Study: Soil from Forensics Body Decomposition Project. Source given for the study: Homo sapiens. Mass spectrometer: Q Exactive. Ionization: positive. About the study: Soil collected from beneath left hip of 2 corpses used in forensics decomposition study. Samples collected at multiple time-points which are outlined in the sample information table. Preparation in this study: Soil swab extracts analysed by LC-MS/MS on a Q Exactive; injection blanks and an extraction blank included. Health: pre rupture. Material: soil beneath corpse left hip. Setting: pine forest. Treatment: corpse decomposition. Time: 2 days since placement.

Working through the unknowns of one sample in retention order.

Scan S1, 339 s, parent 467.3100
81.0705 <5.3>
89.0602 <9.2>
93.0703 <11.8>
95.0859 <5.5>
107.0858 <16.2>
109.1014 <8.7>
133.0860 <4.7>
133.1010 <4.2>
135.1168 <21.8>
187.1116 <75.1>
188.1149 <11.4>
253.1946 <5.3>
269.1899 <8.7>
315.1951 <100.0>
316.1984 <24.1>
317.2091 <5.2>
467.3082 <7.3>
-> Small ions: 135.1168 C10H15+, 109.1014 C8H13+, 107.0858 C8H11+, 93.0703 C7H9+, 89.0602 C4H9O2+.

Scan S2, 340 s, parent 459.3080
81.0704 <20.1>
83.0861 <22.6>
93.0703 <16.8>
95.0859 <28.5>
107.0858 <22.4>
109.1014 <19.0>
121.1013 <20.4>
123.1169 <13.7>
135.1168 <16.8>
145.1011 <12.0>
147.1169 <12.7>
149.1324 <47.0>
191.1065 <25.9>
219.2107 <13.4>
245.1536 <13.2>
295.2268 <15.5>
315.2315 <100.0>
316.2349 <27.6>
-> [M+H]+ of C28H42O5; a weak lead is Chaxine B, CC(C)C(C)C=CC(C)C1CCC2C(=CC(=O)OC3(C)CCC(O)CC3=O)C(=O)CCC21C or something close to it. Likely class: Prenol lipids.
Structure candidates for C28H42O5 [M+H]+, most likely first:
  Chaxine B, CC(C)C(C)C=CC(C)C1CCC2C(=CC(=O)OC3(C)CCC(O)CC3=O)C(=O)CCC21C, p=0.41
  CC(C)C(C)C=CC(C)C1CCC2C(=CC(=O)OC3CCC(C)(O)C(=O)C3)C(=O)CCC21C, p=0.16
  not listed, p=0.43

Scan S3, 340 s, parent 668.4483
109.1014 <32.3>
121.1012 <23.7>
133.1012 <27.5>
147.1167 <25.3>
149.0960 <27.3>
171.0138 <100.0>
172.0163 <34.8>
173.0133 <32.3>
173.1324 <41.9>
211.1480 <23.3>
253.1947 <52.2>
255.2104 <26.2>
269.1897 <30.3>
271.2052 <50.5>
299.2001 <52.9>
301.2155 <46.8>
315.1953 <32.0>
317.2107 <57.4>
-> Small ions: 173.1324 C13H17+, 147.1167 C11H15+, 133.1012 C10H13+, 121.1012 C9H13+, 109.1014 C8H13+.

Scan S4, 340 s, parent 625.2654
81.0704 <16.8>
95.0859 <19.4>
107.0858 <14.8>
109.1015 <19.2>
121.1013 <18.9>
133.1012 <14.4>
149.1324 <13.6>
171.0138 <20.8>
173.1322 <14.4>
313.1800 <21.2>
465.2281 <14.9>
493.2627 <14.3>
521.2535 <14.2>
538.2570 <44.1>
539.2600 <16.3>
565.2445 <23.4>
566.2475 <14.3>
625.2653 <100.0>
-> Best ion formula, uncertain: C35H37N4O7+. A better scan would help confirm this.

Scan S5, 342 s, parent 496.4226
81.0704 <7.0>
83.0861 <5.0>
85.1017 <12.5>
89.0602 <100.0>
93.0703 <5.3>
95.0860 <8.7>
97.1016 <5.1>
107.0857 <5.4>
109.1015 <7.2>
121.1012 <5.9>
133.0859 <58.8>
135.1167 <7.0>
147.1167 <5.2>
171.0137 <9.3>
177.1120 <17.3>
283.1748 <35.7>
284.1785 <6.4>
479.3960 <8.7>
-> [M+NH4]+ of C26H54O7; a weak lead is 3,6,9,12,15,18-Hexaoxadotriacontan-1-ol, CCCCCCCCCCCCCCOCCOCCOCCOCCOCCOCCO or something close to it.
Structure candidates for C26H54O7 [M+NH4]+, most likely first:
  3,6,9,12,15,18-Hexaoxadotriacontan-1-ol, CCCCCCCCCCCCCCOCCOCCOCCOCCOCCOCCO, p=0.56
  not listed, p=0.44

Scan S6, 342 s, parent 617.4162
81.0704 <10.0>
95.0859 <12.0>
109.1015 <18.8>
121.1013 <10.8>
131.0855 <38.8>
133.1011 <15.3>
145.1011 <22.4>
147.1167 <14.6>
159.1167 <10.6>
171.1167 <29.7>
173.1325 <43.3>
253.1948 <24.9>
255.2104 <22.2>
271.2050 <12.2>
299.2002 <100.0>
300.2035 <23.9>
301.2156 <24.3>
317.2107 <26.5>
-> Best ion formula, uncertain: C40H57O5+. Another ion of the same compound would help confirm this.

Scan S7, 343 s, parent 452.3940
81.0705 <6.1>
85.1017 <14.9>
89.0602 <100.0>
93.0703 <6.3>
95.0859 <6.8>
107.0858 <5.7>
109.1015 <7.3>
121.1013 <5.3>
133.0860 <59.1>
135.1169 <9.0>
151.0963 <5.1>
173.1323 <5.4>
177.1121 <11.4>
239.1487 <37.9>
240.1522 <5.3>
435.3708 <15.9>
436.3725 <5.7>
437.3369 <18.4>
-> Ion C24H54NO6+, likely [M+NH4]+ of C24H50O6; structure open.
Structure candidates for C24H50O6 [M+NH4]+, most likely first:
  CCCCCCCCCCCCCCOCCOCCOCCOCCOCCO, p=0.30
  CCCCCCCCCCCCC(C)OCCOCCOCCOCCOCCO (in silico), p=0.06
  CCCCCCCCCCCC(CC)OCCOCCOCCOCCOCCO (in silico), p=0.03
  not listed, p=0.61

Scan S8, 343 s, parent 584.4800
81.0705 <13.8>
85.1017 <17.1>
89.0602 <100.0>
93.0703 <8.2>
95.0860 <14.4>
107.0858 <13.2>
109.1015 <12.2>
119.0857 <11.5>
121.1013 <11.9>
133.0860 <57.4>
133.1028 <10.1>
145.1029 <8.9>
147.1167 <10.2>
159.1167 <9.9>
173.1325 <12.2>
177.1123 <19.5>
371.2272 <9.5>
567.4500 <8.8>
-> Small ions: 133.0860 C6H13O3+, 95.0860 C7H11+, 89.0602 C4H9O2+, 85.1017 C6H13+, 81.0705 C6H9+. Commonly read as 133.0860 (polyethylene glycol unit), 89.0602 (polyethylene glycol unit), though other structures fit.

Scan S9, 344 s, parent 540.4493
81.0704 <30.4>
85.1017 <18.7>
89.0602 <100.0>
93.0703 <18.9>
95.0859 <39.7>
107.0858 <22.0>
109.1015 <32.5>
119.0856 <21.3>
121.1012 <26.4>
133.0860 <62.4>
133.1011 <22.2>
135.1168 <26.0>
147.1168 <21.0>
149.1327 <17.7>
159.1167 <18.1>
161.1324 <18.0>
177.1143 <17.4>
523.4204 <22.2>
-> Ion C28H62NO8+, likely [M+NH4]+ of C28H58O8; structure open. A better scan would help confirm this.
Structure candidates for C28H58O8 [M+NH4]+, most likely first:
  CCCCCCCCCCCCCCOCCOCCOCCOCCOCCOCCOCCO, p=0.37
  not listed, p=0.63

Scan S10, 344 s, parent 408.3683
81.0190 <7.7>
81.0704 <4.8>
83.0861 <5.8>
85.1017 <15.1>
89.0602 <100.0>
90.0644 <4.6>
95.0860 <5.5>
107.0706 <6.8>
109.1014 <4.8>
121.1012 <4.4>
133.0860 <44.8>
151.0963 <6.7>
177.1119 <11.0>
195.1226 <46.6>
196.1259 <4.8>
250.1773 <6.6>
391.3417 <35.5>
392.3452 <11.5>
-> [M+NH4]+ of C22H46O5; a weak lead is 2-[2-[2-(2-tetradecoxyethoxy)ethoxy]ethoxy]ethanol, CCCCCCCCCCCCCCOCCOCCOCCOCCO or something close to it. Likely class: Organooxygen compounds.
Structure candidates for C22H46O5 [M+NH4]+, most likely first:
  2-[2-[2-(2-tetradecoxyethoxy)ethoxy]ethoxy]ethanol, CCCCCCCCCCCCCCOCCOCCOCCOCCO, p=0.68
  not listed, p=0.32

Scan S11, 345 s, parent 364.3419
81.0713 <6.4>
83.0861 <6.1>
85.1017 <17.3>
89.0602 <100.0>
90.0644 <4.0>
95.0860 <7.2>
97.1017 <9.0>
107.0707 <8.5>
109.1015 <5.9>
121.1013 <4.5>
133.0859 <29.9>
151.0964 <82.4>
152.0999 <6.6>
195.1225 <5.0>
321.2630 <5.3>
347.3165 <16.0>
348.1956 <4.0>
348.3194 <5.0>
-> [M+NH4]+ of C20H42O4; a weak lead is 2-[2-(2-tetradecoxyethoxy)ethoxy]ethanol, CCCCCCCCCCCCCCOCCOCCOCCO or something close to it. Likely class: Organooxygen compounds.
Structure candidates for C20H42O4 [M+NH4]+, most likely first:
  2-[2-(2-tetradecoxyethoxy)ethoxy]ethanol, CCCCCCCCCCCCCCOCCOCCOCCO, p=0.58
  not listed, p=0.42

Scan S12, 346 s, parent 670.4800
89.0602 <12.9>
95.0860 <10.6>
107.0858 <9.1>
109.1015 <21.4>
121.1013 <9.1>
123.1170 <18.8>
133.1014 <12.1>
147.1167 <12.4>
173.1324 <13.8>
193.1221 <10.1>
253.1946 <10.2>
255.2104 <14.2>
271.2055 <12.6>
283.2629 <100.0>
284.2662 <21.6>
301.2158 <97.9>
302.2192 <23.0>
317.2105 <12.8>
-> Best ion formula, uncertain: C37H69NO7P+. Another ion of the same compound would help confirm this.

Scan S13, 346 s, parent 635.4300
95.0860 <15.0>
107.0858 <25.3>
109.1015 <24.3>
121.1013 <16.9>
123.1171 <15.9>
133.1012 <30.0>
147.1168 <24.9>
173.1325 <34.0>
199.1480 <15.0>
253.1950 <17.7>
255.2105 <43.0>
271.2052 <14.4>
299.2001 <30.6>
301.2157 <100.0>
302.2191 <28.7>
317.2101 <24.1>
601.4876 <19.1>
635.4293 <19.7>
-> Best ion formula, uncertain: C40H59O6+.

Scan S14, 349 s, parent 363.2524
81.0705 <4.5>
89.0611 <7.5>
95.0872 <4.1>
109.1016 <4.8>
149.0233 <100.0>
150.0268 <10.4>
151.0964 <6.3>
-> Best ion formula, uncertain: C22H35O4+. This spectrum alone may not be enough to confirm it.

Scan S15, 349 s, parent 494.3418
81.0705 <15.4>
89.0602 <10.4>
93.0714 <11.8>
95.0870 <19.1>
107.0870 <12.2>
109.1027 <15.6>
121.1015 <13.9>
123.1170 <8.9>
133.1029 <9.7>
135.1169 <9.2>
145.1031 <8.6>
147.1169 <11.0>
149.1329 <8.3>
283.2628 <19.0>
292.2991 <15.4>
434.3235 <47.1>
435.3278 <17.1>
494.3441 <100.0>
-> Precursor loses C2H4O2 to 434.3235. Small ions: 147.1169 C11H15+, 135.1169 C10H15+, 121.1015 C9H13+, 89.0602 C4H9O2+, 81.0705 C6H9+. Commonly read as 89.0602 (polyethylene glycol unit), though other structures fit.

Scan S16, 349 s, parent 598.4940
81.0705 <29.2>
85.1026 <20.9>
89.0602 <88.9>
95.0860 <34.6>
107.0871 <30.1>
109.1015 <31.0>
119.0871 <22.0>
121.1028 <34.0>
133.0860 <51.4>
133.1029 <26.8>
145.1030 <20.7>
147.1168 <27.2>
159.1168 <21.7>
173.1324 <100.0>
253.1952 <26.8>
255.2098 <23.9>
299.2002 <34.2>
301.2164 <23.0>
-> Small ions: 173.1324 C13H17+, 133.0860 C6H13O3+, 109.1015 C8H13+, 95.0860 C7H11+, 89.0602 C4H9O2+. Commonly read as 133.0860 (polyethylene glycol unit), 89.0602 (polyethylene glycol unit), though other structures fit.

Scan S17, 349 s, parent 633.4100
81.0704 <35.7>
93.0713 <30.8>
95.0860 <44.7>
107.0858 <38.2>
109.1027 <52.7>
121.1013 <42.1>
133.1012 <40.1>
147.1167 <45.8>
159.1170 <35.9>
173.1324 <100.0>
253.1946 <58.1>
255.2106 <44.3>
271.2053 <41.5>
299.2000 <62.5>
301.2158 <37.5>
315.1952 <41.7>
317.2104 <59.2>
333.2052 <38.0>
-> Best ion formula, uncertain: C40H57O6+.

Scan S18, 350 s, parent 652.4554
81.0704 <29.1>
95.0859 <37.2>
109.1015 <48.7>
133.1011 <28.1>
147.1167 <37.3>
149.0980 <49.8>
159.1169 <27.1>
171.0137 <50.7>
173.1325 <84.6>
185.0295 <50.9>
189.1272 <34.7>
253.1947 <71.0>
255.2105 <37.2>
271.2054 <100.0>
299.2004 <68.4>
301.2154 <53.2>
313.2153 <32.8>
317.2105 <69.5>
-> Ion C40H62NO6+, likely [M+NH4]+ of C40H58O6; structure open.

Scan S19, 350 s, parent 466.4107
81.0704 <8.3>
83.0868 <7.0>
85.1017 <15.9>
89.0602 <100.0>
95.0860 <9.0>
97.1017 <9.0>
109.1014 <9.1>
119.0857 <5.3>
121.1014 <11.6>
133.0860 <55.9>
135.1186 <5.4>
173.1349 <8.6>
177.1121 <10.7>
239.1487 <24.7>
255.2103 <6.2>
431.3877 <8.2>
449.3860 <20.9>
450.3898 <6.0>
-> [M+NH4]+ of C25H52O6; a weak lead is CCCCCCCCCCCCCCCOCCOCCOCCOCCOCCO or something close to it. Likely class: Organooxygen compounds.
Structure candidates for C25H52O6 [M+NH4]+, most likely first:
  CCCCCCCCCCCCCCCOCCOCCOCCOCCOCCO, p=0.51
  not listed, p=0.49

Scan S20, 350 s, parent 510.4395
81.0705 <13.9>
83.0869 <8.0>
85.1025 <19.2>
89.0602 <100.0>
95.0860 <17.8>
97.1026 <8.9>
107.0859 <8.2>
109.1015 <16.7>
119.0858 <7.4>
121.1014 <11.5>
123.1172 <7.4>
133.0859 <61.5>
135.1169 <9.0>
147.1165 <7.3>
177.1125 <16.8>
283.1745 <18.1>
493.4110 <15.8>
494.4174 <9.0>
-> Small ions: 121.1014 C9H13+, 109.1015 C8H13+, 95.0860 C7H11+, 89.0602 C4H9O2+, 81.0705 C6H9+. Commonly read as 89.0602 (polyethylene glycol unit), though other structures fit.

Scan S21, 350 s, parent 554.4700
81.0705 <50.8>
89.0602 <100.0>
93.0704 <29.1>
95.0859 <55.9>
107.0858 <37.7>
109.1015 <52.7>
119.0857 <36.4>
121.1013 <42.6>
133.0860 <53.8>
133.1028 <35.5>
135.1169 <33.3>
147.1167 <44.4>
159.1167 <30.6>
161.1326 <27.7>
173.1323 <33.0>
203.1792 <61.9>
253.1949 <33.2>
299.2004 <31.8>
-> Small ions: 133.0860 C6H13O3+, 109.1015 C8H13+, 95.0859 C7H11+, 89.0602 C4H9O2+, 81.0705 C6H9+. Commonly read as 133.0860 (polyethylene glycol unit), 89.0602 (polyethylene glycol unit), though other structures fit.

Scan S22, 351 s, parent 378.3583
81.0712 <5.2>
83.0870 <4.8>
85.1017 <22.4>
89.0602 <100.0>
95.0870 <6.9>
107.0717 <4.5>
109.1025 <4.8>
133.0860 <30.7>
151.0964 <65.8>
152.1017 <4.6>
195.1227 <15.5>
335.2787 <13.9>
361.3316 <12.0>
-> [M+NH4]+ of C21H44O4; a weak lead is 2-[2-(2-pentadecoxyethoxy)ethoxy]ethanol, CCCCCCCCCCCCCCCOCCOCCOCCO or something close to it. Likely class: Organooxygen compounds.
Structure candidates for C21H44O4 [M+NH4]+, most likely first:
  2-[2-(2-pentadecoxyethoxy)ethoxy]ethanol, CCCCCCCCCCCCCCCOCCOCCOCCO, p=0.64
  not listed, p=0.36

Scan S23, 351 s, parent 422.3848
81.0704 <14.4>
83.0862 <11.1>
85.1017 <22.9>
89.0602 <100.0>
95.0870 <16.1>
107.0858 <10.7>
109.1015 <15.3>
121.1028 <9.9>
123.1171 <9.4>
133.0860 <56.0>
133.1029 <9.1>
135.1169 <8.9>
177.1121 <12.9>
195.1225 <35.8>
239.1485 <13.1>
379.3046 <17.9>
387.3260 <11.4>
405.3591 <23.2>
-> [M+NH4]+ of C23H48O5; a weak lead is 2-[2-[2-(2-pentadecoxyethoxy)ethoxy]ethoxy]ethanol, CCCCCCCCCCCCCCCOCCOCCOCCOCCO or something close to it.
Structure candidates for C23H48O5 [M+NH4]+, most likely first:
  2-[2-[2-(2-pentadecoxyethoxy)ethoxy]ethoxy]ethanol, CCCCCCCCCCCCCCCOCCOCCOCCOCCO, p=0.37
  not listed, p=0.63

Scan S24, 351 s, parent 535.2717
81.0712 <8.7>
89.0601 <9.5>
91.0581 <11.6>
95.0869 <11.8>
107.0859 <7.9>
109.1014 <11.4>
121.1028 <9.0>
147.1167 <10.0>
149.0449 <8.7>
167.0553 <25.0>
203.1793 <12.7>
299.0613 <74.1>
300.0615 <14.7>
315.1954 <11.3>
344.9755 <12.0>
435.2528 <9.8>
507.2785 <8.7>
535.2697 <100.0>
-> Precursor loses CO to 507.2785. Small ions: 147.1167 C11H15+, 109.1014 C8H13+, 107.0859 C8H11+, 89.0601 C4H9O2+.

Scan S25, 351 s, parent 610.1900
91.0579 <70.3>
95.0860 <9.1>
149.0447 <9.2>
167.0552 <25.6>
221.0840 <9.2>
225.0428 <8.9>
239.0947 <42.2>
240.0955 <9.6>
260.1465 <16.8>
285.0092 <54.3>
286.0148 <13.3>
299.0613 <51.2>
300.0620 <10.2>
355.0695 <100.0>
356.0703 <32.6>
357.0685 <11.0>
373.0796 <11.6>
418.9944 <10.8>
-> Likely siloxane background ion.
